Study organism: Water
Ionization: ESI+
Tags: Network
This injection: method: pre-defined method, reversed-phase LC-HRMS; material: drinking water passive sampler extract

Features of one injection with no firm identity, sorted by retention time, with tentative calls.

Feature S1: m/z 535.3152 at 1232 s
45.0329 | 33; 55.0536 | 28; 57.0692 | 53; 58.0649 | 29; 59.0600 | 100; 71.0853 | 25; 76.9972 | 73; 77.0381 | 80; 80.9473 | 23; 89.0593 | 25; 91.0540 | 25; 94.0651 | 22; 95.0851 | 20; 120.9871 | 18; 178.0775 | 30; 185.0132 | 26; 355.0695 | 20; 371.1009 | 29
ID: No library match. Formula: undetermined. Small ions: 94.0651 C6H8N+, 91.0540 C7H7+, 89.0593 C4H9O2+, 71.0853 C5H11+, 59.0600 C2H7N2+, 58.0649 C3H8N+. Possible markers: 91.0540 (benzyl or tropylium), 89.0593 (polyethylene glycol unit).

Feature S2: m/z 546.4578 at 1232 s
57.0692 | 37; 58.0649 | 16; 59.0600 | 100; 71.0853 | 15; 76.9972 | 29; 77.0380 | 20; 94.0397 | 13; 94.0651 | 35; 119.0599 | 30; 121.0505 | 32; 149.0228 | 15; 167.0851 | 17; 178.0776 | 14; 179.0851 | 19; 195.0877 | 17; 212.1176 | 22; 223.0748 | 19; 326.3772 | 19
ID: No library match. Formula: undetermined. Small ions: 94.0651 C6H8N+, 94.0397 C4H4N3+, 71.0853 C5H11+, 59.0600 C2H7N2+, 58.0649 C3H8N+.

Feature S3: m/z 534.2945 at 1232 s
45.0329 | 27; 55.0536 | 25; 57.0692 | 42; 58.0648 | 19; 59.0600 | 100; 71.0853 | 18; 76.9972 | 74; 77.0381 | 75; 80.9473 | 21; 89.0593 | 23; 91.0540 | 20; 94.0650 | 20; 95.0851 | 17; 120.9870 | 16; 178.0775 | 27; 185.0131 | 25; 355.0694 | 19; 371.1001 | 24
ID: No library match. Formula: undetermined. Small ions: 94.0650 C6H8N+, 91.0540 C7H7+, 71.0853 C5H11+, 59.0600 C2H7N2+, 58.0648 C3H8N+. Possible markers: 91.0540 (benzyl or tropylium).
